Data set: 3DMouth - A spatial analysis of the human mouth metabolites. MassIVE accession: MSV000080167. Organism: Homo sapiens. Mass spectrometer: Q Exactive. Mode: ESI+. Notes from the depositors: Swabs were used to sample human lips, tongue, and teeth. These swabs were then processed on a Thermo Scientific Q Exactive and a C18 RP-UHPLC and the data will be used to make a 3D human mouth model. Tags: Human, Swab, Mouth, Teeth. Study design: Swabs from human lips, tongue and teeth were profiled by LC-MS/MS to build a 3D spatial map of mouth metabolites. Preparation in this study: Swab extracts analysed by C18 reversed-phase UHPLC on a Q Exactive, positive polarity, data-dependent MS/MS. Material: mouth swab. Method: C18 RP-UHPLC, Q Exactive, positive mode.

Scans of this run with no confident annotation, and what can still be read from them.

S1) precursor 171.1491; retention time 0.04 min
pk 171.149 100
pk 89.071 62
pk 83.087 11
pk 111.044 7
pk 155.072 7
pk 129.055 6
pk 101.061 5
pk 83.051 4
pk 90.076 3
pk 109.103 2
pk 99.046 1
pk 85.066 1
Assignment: Ion C9H19N2O+, likely [M+H]+ of C9H18N2O; structure open. Estimated probability 0.88.
Possible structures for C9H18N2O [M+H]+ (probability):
- 3-Cyclohexyl-1,1-dimethylurea, CN(C)C(=O)NC1CCCCC1, p=0.24
- 1-Cyclohexyl-3-ethylurea, CCNC(=O)NC1CCCCC1, p=0.05
- something else, p=0.71
Peaks:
- 89.071 C3H9N2O+ loss of C6H10
- 171.149 C9H19N2O+ precursor

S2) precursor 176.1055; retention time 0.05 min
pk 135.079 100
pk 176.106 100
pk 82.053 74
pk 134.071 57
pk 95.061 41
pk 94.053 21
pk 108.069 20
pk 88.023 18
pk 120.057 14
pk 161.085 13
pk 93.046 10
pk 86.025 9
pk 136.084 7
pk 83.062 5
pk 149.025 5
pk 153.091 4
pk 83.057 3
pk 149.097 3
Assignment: Best ion formula, uncertain: C9H15NNaO+. This ion alone may not settle the call.

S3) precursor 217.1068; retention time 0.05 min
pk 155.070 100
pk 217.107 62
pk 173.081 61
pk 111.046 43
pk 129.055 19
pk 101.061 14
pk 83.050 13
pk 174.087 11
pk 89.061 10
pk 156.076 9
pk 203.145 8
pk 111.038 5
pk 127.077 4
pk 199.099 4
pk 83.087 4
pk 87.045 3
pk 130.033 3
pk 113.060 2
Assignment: Best ion formula, uncertain: C10H17O5+. A better scan would help confirm this. Estimated probability 0.85.
Peaks:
- 129.055 C6H9O3+ loss of C4H8O2
- 173.081 C8H13O4+ loss of C2H4O
- 217.107 C10H17O5+ precursor

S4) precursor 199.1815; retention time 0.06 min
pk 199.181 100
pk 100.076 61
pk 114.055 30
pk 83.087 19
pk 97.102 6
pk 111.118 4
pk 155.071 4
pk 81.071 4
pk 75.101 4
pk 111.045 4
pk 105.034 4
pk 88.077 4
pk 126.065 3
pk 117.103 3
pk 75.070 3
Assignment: Best ion formula, uncertain: C11H23N2O+. A better scan would help confirm this. Estimated probability 0.61.
Peaks:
- 97.102 C7H13+ loss of C4H10N2O
- 100.076 C5H10NO+ loss of C6H13N
- 117.103 C5H13N2O+ loss of C6H10
- 199.181 C11H23N2O+ precursor

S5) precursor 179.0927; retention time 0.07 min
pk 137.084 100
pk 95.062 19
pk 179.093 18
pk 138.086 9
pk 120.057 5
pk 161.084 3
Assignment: Ion C8H11N4O+, likely [M+H]+ of C8H10N4O; structure open.

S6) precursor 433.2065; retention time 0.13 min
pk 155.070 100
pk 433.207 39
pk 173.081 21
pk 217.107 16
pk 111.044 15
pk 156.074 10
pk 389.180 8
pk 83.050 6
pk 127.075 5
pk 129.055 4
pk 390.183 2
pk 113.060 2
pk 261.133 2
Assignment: Tentatively 1,4,7,14,17,20-hexaoxacyclohexacosane-8,13,21,26-tetrone, O=C1CCCCC(=O)OCCOCCOC(=O)CCCCC(=O)OCCOCCO1 (C20H32O10, [M+H]+). Estimated probability 0.67.
Possible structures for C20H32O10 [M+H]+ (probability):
- 1,4,7,14,17,20-hexaoxacyclohexacosane-8,13,21,26-tetrone, O=C1CCCCC(=O)OCCOCCOC(=O)CCCCC(=O)OCCOCCO1, p=0.67
- something else, p=0.33
Peaks:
- 83.050 C5H7O+
- 111.044 C6H7O2+
- 127.075 C7H11O2+
- 129.055 C6H9O3+
- 173.081 C8H13O4+
- 217.107 C10H17O5+
- 389.180 C18H29O9+ loss of C2H4O
- 433.207 C20H33O10+ precursor

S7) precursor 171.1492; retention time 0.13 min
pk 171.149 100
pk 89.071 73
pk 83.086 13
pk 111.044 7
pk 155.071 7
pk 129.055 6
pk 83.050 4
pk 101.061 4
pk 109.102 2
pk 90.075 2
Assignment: Ion C9H19N2O+, likely [M+H]+ of C9H18N2O; structure open. Estimated probability 0.88.
Possible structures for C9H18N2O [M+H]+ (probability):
- 3-Cyclohexyl-1,1-dimethylurea, CN(C)C(=O)NC1CCCCC1, p=0.24
- 1-Cyclohexyl-3-ethylurea, CCNC(=O)NC1CCCCC1, p=0.05
- something else, p=0.71
Peaks:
- 83.086 C6H11+ loss of C3H8N2O
- 89.071 C3H9N2O+ loss of C6H10
- 171.149 C9H19N2O+ precursor

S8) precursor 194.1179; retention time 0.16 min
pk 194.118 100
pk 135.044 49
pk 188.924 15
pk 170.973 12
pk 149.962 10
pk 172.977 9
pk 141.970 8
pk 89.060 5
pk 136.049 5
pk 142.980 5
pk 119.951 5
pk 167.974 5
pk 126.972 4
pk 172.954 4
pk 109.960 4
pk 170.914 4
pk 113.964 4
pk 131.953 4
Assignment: Best ion formula, uncertain: C11H16NO2+.

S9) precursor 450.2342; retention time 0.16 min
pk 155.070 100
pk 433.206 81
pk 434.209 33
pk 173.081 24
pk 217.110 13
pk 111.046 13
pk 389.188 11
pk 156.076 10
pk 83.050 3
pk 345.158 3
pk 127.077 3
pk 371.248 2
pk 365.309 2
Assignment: [M+NH4]+ of C20H32O10, probably 1,4,7,14,17,20-hexaoxacyclohexacosane-8,13,21,26-tetrone, O=C1CCCCC(=O)OCCOCCOC(=O)CCCCC(=O)OCCOCCO1. Estimated probability 0.73.
Possible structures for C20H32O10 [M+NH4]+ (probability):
- 1,4,7,14,17,20-hexaoxacyclohexacosane-8,13,21,26-tetrone, O=C1CCCCC(=O)OCCOCCOC(=O)CCCCC(=O)OCCOCCO1, p=0.73
- something else, p=0.27
Peaks:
- 173.081 C8H13O4+
- 217.110 C13H15NO2+•
- 433.206 C20H33O10+ loss of NH3

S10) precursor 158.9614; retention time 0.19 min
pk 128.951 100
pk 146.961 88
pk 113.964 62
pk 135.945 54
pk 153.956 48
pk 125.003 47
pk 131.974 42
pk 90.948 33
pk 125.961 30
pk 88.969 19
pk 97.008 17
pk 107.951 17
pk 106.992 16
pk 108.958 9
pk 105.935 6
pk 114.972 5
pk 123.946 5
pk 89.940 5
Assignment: Reads as inorganic or metal-containing ion. Estimated probability 0.80.

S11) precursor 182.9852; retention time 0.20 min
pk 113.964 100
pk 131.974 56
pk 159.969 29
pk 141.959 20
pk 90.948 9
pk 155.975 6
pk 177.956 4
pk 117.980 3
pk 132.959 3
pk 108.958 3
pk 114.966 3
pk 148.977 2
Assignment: Reads as inorganic or metal-containing ion. Estimated probability 0.80.

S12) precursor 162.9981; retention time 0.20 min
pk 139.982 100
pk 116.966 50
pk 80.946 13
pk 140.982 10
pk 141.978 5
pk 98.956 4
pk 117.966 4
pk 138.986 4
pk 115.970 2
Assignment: Reads as inorganic or metal-containing ion. Estimated probability 0.80.

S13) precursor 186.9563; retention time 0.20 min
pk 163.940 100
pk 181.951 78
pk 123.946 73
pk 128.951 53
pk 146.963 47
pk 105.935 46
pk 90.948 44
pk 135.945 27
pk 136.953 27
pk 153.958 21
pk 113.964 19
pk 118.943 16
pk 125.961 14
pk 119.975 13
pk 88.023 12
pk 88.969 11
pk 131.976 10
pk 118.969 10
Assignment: Reads as inorganic or metal-containing ion. Estimated probability 0.80.

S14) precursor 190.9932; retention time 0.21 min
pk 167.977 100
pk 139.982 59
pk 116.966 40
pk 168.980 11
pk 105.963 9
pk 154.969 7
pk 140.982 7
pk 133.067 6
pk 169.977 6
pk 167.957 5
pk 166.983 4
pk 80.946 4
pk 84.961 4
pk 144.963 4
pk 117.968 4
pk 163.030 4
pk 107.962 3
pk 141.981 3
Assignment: Reads as inorganic or metal-containing ion. Estimated probability 0.80.

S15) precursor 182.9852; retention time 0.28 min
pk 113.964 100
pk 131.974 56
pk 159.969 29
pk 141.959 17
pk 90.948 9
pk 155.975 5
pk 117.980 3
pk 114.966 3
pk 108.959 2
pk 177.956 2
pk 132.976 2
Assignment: Reads as inorganic or metal-containing ion. Estimated probability 0.80.

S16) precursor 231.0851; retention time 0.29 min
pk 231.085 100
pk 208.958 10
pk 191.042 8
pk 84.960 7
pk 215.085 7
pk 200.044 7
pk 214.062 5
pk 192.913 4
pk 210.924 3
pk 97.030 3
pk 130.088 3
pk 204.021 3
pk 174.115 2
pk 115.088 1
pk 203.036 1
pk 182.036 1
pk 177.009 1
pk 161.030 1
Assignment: Best ion formula, uncertain: C9H12N4NaO2+. This ion alone may not settle the call.

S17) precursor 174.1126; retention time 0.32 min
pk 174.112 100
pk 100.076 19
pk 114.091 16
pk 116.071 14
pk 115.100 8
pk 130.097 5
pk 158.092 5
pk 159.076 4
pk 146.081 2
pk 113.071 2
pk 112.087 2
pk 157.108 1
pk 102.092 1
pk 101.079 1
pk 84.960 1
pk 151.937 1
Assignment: Ion C8H16NO3+, likely [M+H]+ of C8H15NO3; structure open. Estimated probability 0.73.
Peaks:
- 100.076 C5H10NO+ loss of C3H6O2
- 102.092 C5H12NO+ loss of C3H4O2
- 114.091 C6H12NO+ loss of C2H4O2
- 116.071 C5H10NO2+ loss of C3H6O
- 146.081 C6H12NO3+ loss of C2H4
- 174.112 C8H16NO3+ precursor

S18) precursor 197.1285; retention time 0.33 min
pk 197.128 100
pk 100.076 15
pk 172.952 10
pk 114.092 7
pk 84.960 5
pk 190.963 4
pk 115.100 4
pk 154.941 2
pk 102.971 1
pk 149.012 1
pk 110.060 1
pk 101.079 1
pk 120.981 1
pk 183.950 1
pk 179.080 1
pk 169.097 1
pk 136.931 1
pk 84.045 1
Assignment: Best ion formula, uncertain: C10H17N2O2+. A better scan would help confirm this. Estimated probability 0.79.
Peaks:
- 100.076 C5H10NO+ loss of C5H7NO
- 110.060 C6H8NO+ loss of C4H9NO
- 114.092 C6H12NO+ loss of C4H5NO
- 169.097 C8H13N2O2+ loss of C2H4
- 197.128 C10H17N2O2+ precursor

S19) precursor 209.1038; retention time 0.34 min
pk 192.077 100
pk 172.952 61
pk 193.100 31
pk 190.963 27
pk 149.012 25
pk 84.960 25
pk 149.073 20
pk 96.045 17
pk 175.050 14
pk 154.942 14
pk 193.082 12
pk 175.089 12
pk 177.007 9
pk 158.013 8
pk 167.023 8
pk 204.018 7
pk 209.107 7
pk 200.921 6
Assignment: Best ion formula, uncertain: C9H13N4O2+. A better scan would help confirm this. Some main peaks are unassigned, so the spectrum may be mixed.

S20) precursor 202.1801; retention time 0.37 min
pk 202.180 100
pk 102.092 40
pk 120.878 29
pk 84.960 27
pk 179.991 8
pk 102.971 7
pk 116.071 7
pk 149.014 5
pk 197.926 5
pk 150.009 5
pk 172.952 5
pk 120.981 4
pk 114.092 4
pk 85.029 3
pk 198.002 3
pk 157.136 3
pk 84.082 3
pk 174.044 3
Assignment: Tentatively 4-Hydroxy-1-(2-hydroxyethyl)-2,2,6,6-tetramethylpiperidine, CC1(C)CC(O)CC(C)(C)N1CCO or a related isomer (C11H23NO2, [M+H]+).

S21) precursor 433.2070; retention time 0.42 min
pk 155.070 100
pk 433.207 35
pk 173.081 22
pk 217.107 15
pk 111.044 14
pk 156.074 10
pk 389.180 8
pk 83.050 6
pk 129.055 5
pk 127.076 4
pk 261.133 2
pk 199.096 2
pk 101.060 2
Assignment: Tentatively 1,4,7,14,17,20-hexaoxacyclohexacosane-8,13,21,26-tetrone, O=C1CCCCC(=O)OCCOCCOC(=O)CCCCC(=O)OCCOCCO1 (C20H32O10, [M+H]+). Class: Carboxylic acids and derivatives. Estimated probability 0.67.
Possible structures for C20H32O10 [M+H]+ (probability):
- 1,4,7,14,17,20-hexaoxacyclohexacosane-8,13,21,26-tetrone, O=C1CCCCC(=O)OCCOCCOC(=O)CCCCC(=O)OCCOCCO1, p=0.67
- something else, p=0.33
Peaks:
- 83.050 C5H7O+
- 111.044 C6H7O2+
- 127.076 C7H11O2+
- 129.055 C6H9O3+
- 173.081 C8H13O4+
- 217.107 C10H17O5+
- 389.180 C18H29O9+ loss of C2H4O
- 433.207 C20H33O10+ precursor

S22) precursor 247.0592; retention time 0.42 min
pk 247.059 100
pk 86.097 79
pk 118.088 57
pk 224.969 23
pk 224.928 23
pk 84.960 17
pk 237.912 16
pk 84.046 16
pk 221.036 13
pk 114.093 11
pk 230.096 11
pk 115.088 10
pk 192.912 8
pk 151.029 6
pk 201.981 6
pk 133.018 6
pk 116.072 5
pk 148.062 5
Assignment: Best ion formula, uncertain: C9H12KN4O2+. This ion alone may not settle the call.

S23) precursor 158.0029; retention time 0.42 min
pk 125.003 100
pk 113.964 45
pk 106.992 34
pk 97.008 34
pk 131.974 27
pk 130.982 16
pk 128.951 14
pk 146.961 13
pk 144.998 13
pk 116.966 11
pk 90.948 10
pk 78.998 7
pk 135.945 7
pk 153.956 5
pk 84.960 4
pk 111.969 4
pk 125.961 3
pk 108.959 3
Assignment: Reads as inorganic or metal-containing ion. Estimated probability 0.80.

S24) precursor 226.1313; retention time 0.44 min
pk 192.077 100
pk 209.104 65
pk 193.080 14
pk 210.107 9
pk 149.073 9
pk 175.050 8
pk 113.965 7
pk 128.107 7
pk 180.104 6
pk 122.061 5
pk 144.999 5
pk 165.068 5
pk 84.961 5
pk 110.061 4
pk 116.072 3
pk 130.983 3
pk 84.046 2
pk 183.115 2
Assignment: Best ion formula, uncertain: C9H16N5O2+. Some main peaks are unassigned, so the spectrum may be mixed.

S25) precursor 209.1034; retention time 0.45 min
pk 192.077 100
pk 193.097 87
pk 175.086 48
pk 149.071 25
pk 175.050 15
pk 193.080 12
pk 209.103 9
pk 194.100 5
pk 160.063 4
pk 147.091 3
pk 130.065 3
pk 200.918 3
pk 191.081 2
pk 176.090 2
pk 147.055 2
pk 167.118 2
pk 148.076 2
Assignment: Ion C9H13N4O2+, likely [M+H]+ of C9H12N4O2; structure open. Some main peaks are unassigned, so the spectrum may be mixed.
